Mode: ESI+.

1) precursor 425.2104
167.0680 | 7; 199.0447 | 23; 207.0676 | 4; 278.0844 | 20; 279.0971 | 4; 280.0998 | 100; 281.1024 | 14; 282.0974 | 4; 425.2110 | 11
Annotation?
Ranked ion formulas (unconfirmed): C21H33N2O5S+ (73% of fragment height). Retention 3.9 min.

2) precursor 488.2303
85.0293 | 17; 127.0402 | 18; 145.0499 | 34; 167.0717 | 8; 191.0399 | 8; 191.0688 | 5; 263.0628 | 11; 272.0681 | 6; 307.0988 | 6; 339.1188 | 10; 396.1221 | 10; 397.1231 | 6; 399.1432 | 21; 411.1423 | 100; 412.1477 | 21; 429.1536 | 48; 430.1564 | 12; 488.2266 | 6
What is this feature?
Fragments with one fitting formula: 145.0499 C6H9O4+. Retention 4.0 min.

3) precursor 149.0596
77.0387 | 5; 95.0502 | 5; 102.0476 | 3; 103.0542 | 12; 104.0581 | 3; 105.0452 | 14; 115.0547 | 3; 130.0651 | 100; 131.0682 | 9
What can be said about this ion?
Tentative composition C9H9O2+. Some main peaks are unassigned, so the spectrum may be mixed. Retention 4.7 min.

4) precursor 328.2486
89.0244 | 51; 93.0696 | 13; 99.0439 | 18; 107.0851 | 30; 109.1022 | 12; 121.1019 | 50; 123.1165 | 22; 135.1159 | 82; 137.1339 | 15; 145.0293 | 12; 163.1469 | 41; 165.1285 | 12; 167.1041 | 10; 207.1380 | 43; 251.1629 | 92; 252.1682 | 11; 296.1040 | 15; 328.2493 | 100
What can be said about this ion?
Fragments with one fitting formula: 123.1165 C9H15+, 107.0851 C8H11+, 99.0439 C5H7O2+, 93.0696 C7H9+. Retention 3.6 min.

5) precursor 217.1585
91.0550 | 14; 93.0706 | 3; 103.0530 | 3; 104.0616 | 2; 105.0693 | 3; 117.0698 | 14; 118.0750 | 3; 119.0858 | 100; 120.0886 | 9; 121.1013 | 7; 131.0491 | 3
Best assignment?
Likely ar-Turmerone, CC(C)=CC(=O)CC(C)c1ccc(C)cc1 (C15H20O, [M+H]+). Retention 5.7 min.
Peak assignments: m/z 91.0550 C7H7+ benzyl/tropylium; m/z 117.0698 C9H9+; m/z 119.0858 C9H11+ (piece *C(C)c1ccc(C)cc1); m/z 121.1013 C9H13+ (piece *C(C)c1ccc(C)cc1)
Structure candidates for C15H20O [M+H]+, most likely first: ar-Turmerone, CC(C)=CC(=O)CC(C)c1ccc(C)cc1, p=0.79; something else, p=0.21

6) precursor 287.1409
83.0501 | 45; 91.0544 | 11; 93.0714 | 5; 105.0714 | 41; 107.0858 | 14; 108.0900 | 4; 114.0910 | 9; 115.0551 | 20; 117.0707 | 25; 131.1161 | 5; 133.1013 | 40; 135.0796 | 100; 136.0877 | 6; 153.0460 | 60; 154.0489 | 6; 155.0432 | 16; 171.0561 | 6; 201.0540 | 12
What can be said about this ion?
Fragments with one fitting formula: 133.1013 C10H13+, 107.0858 C8H11+, 91.0544 C7H7+. Retention 5.7 min.

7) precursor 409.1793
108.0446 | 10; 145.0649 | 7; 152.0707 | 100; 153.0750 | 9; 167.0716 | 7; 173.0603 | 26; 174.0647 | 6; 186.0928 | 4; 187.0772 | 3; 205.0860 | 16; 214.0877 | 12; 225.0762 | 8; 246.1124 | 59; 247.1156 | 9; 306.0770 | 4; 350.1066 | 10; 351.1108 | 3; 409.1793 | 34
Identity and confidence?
Precursor loses C3H9N to 350.1066. Fragments with one fitting formula: 152.0707 C8H10NO2+, 108.0446 C6H6NO+. Retention 3.9 min.

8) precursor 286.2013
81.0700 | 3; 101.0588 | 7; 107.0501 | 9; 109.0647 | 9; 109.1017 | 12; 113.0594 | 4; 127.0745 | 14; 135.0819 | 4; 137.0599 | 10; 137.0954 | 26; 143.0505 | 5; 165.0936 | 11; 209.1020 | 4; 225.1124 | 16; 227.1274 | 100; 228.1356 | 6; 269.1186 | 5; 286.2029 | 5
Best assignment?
Precursor loses C3H9N to 227.1274. Fragments with one fitting formula: 109.1017 C8H13+, 109.0647 C7H9O+. Ranked ion formulas (unconfirmed): C15H28NO4+ (42% of fragment height). Retention 3.7 min.

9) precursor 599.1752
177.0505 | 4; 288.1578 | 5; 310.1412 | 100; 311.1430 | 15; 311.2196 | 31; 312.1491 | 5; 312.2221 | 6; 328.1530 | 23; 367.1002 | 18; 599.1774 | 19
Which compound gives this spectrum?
Ion C28H32NaO13+, likely [M+Na]+ of C28H32O13; structure open. A better scan would help confirm this. Retention 5.3 min.
Peak assignments: m/z 310.1412 C16H22O6+•; m/z 328.1530 C16H24O7+•; m/z 367.1002 C15H20NaO9+; m/z 599.1774 C28H32NaO13+ (precursor)

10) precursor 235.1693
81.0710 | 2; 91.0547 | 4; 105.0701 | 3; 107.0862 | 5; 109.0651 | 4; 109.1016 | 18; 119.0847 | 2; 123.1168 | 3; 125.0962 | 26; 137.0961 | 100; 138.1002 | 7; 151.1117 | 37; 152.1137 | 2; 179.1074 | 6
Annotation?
Ion C15H23O2+, likely [M+H]+ of C15H22O2; structure open. Retention 5.9 min.
Peak assignments: m/z 91.0547 C7H7+; m/z 107.0862 C8H11+; m/z 109.0651 C7H9O+; m/z 109.1016 C8H13+; m/z 125.0962 C8H13O+; m/z 137.0961 C9H13O+ (loss of C6H10O); m/z 151.1117 C10H15O+ (loss of C5H8O); m/z 179.1074 C11H15O2+ (loss of C4H8)
Structure candidates for C15H22O2 [M+H]+, most likely first: CC(C)=CC(=O)CC(C)C1CCC(C)=CC1=O, p=0.29; something else, p=0.71

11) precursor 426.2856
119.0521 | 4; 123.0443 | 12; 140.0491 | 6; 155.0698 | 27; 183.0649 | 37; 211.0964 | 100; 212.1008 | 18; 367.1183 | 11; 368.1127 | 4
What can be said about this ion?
Tentative composition C23H40NO6+. Retention 4.8 min.
Peak assignments: m/z 123.0443 C7H7O2+; m/z 140.0491 C10H6N+; m/z 155.0698 C8H11O3+; m/z 183.0649 C9H11O4+; m/z 211.0964 C11H15O4+

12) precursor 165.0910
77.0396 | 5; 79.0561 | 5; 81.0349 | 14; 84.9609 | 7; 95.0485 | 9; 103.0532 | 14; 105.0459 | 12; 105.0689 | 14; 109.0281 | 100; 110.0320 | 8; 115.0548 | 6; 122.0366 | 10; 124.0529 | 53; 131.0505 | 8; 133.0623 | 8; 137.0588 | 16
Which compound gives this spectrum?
Precursor loses C2H4 to 137.0588, C4H8 to 109.0281, C2H4O2 to 105.0689. Fragments with one fitting formula: 109.0281 C6H5O2+. Retention 5.2 min.

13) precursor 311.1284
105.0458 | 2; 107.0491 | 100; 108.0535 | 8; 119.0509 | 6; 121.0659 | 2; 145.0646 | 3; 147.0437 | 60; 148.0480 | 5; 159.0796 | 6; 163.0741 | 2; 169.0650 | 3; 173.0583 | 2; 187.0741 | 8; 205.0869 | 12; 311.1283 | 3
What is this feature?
[M+H]+ of C19H18O4; best candidate, uncertain: 5-hydroxy-1,7-bis(4-hydroxyphenyl)hepta-4,6-dien-3-one, O=C(C=C(O)C=Cc1ccc(O)cc1)CCc1ccc(O)cc1. Likely class: Diarylheptanoids. Retention 5.9 min.
Peak assignments: m/z 107.0491 C7H7O+; m/z 147.0437 C9H7O2+; m/z 205.0869 C12H13O3+; m/z 311.1283 C19H19O4+ (precursor)
Structure candidates for C19H18O4 [M+H]+, most likely first: 5-hydroxy-1,7-bis(4-hydroxyphenyl)hepta-4,6-dien-3-one, O=C(C=C(O)C=Cc1ccc(O)cc1)CCc1ccc(O)cc1, p=0.69; O=C1C=C(c2ccc(O)cc2)OC(CCc2ccc(O)cc2)C1, p=0.05; something else, p=0.26

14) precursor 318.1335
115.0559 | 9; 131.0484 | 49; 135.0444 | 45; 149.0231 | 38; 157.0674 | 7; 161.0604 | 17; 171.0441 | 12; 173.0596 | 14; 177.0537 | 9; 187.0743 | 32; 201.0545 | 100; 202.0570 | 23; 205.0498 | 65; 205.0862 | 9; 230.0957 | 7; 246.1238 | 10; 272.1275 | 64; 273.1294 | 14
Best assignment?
Likely CC(C)C(NC(=O)C=CC=Cc1ccc2c(c1)OCO2)C(=O)O (C17H19NO5, [M+H]+). Retention 5.6 min.
Peak assignments: m/z 131.0484 C9H7O+; m/z 135.0444 C8H7O2+; m/z 149.0231 C8H5O3+; m/z 161.0604 C10H9O2+; m/z 171.0441 C11H7O2+; m/z 173.0596 C11H9O2+ (piece *C=CC=Cc1ccc2c(c1)OCO2); m/z 201.0545 C12H9O3+ (piece *C(=O)C=CC=Cc1ccc2c(c1)OCO2); m/z 205.0498 C11H9O4+; m/z 205.0862 C12H13O3+; m/z 272.1275 C16H18NO3+ (loss of CH2O2)
Structure candidates for C17H19NO5 [M+H]+, most likely first: CC(C)C(NC(=O)C=CC=Cc1ccc2c(c1)OCO2)C(=O)O, p=0.71; something else, p=0.29

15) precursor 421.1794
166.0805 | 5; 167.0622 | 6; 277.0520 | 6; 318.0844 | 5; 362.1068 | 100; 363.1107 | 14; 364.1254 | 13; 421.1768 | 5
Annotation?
Tentative composition C21H29N2O5S+. Retention 4.1 min.
Peak assignments: m/z 362.1068 C18H20NO5S+ (loss of C3H9N); m/z 421.1768 C21H29N2O5S+ (precursor)
Structure candidates for C21H29N2O5S [M]+, most likely first: Cc1nc(-c2ccc(OCC(C)C)c(C(=O)OCC[N+](C)(C)C)c2)sc1C(=O)O (in silico), p=0.19; something else, p=0.81

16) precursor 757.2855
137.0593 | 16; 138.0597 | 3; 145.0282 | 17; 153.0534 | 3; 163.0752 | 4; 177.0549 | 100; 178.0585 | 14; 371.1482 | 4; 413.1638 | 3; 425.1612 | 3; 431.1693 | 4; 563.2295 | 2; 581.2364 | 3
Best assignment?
Ion C42H45O13+, likely [M+H]+ of C42H44O13; structure open. Retention 5.9 min.
Peak assignments: m/z 137.0593 C8H9O2+; m/z 145.0282 C9H5O2+; m/z 163.0752 C10H11O2+; m/z 177.0549 C10H9O3+; m/z 431.1693 C23H27O8+
Structure candidates, most likely first: COc1cc(C=CC(=O)OCC(Cc2cc(OC)c(O)c(OC)c2)C(COC(=O)C=Cc2ccc(O)c(OC)c2)Cc2cc(OC)c(O)c(OC)c2)ccc1O as [M+H-H2O]+, p=0.06; COc1cc(C=CC(=O)OCC(Cc2ccc(O)c(OC)c2)C(COC(=O)C=Cc2ccc(OC(C)=O)c(OC)c2)Cc2ccc(O)c(OC)c2)ccc1O as [M+H]+ (in silico), p=0.05; something else, p=0.89

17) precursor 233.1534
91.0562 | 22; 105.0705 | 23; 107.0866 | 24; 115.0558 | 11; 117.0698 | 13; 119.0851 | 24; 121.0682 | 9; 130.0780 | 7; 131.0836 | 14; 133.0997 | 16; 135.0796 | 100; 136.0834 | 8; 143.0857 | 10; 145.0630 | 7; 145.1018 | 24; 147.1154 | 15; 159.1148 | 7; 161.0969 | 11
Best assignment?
Tentative composition C15H21O2+. The call may need more than this one scan. Retention 5.4 min.
Peak assignments: m/z 105.0705 C8H9+; m/z 107.0866 C8H11+; m/z 117.0698 C9H9+; m/z 119.0851 C9H11+; m/z 135.0796 C9H11O+ (loss of C6H10O); m/z 143.0857 C11H11+ (loss of C4H10O2); m/z 145.1018 C11H13+ (loss of C4H8O2); m/z 161.0969 C11H13O+ (loss of C4H8O)
Structure candidates for C15H20O2 [M+H]+, most likely first: CC(C)=CC(=O)CC(C)c1ccc(C)cc1O, p=0.06; Turmeronol A, CC(C)=CC(=O)CC(C)c1ccc(C)c(O)c1, p=0.04; something else, p=0.90

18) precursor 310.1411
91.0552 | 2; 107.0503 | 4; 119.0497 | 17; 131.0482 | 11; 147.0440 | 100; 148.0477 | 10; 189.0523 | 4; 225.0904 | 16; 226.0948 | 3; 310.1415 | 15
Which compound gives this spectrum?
Likely Piperanine, O=C(C=CCCc1ccc2c(c1)OCO2)N1CCCCC1 (C17H21NO3, [M+Na]+). Likely class: Benzodioxoles. This ion alone may not settle the call. Retention 5.9 min.
Peak assignments: m/z 119.0497 C8H7O+; m/z 147.0440 C9H7O2+; m/z 225.0904 C15H13O2+ (loss of C2H8NNaO); m/z 310.1415 C17H21NNaO3+ (precursor)

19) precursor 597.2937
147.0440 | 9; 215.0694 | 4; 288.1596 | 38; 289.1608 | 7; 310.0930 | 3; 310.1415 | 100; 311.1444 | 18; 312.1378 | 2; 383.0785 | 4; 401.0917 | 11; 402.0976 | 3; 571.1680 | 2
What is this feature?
Likely Piperanine, O=C(C=CCCc1ccc2c(c1)OCO2)N1CCCCC1 (C17H21NO3, [2M+Na]+). This ion alone may not settle the call. Retention 6.0 min.
Peak assignments: m/z 147.0440 C9H7O2+; m/z 288.1596 C17H22NO3+; m/z 310.1415 C17H21NNaO3+

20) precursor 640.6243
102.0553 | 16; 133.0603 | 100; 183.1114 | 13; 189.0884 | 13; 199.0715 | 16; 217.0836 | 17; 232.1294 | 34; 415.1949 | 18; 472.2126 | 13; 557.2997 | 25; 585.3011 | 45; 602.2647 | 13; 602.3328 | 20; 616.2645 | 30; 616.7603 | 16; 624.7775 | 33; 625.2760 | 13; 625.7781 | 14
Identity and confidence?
Fragments with one fitting formula: 102.0553 C4H8NO2+. Retention 3.5 min.

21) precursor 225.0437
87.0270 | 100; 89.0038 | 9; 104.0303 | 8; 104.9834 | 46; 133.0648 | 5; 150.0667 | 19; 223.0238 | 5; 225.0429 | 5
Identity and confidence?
Tentative composition C8H17OS3+. Retention 5.2 min.
Peak assignments: m/z 87.0270 C4H7S+; m/z 104.9834 C3H5S2+; m/z 225.0429 C8H17OS3+ (precursor)
Structure candidates for C8H16OS3 [M+H]+, most likely first: Foetisulfide A, CCC(C)SSCC=C[S+](C)[O-], p=0.43; something else, p=0.57

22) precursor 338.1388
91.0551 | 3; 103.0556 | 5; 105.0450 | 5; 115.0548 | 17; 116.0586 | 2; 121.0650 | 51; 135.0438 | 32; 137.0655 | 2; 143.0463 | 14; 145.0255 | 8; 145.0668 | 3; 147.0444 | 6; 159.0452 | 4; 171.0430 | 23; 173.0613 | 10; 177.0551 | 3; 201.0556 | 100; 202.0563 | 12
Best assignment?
Fragments with one fitting formula: 121.0650 C8H9O+, 115.0548 C9H7+, 105.0450 C6H5N2+. Retention 5.5 min.

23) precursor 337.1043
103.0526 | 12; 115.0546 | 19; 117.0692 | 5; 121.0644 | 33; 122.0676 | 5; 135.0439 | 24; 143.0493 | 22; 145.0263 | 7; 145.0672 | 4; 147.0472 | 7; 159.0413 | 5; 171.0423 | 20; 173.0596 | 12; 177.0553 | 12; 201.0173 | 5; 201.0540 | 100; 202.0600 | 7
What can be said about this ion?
Fragments with one fitting formula: 115.0546 C9H7+. Retention 5.5 min.

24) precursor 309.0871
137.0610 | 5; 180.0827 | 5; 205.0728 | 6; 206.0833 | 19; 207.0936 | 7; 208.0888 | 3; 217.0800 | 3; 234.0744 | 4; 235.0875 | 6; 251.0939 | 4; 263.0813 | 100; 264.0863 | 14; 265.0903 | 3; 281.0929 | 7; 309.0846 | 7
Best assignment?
Likely Flazin, O=C(O)c1cc2c([nH]c3ccccc32)c(-c2ccc(CO)o2)n1 (C17H12N2O4, [M+H]+). Likely class: Harmala alkaloids. Retention 4.6 min.
Peak assignments: m/z 206.0833 C14H10N2+•; m/z 235.0875 C15H11N2O+ (loss of C2H2O3); m/z 263.0813 C16H11N2O2+ (loss of CH2O2); m/z 281.0929 C16H13N2O3+ (loss of CO); m/z 309.0846 C17H13N2O4+ (precursor)
Structure candidates for C17H12N2O4 [M+H]+, most likely first: Flazin, O=C(O)c1cc2c([nH]c3ccccc32)c(-c2ccc(CO)o2)n1, p=0.81; something else, p=0.19

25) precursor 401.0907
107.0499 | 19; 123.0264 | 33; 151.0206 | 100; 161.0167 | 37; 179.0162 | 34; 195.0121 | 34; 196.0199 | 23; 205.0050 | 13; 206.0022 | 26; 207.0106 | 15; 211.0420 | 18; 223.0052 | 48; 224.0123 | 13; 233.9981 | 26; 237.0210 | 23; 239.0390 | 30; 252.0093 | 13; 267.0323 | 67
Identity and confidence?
[M+H]+ of C17H20O9S; a weak lead is COc1cc(C=C2SC3OC(CO)C(O)C(O)C3OC2=O)cc(OC)c1O or something close to it. Retention 3.8 min.
Peak assignments: m/z 107.0499 C7H7O+; m/z 123.0264 C7H7S+; m/z 151.0206 C8H7OS+; m/z 179.0162 C9H7O2S+; m/z 195.0121 C9H7O3S+; m/z 196.0199 C9H8O3S+•; m/z 207.0106 C10H7O3S+; m/z 211.0420 C10H11O3S+; m/z 223.0052 C10H7O4S+; m/z 233.9981 C11H6O4S+•; m/z 237.0210 C11H9O4S+; m/z 252.0093 C11H8O5S+•; m/z 267.0323 C12H11O5S+
Structure candidates for C17H20O9S [M+H]+, most likely first: COc1cc(C=C2SC3OC(CO)C(O)C(O)C3OC2=O)cc(OC)c1O, p=0.40; something else, p=0.60

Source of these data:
Source given for the study: food metagenome
Acquired on: maXis
Preparation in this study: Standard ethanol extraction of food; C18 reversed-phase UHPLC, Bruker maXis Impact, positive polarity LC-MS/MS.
Extract: ethanol
Material: Crackers_NS_as_to_sweet_or_nonsweet
Method: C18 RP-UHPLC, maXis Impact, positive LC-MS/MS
Title: GFOP - Food - Plate13 complex
Repository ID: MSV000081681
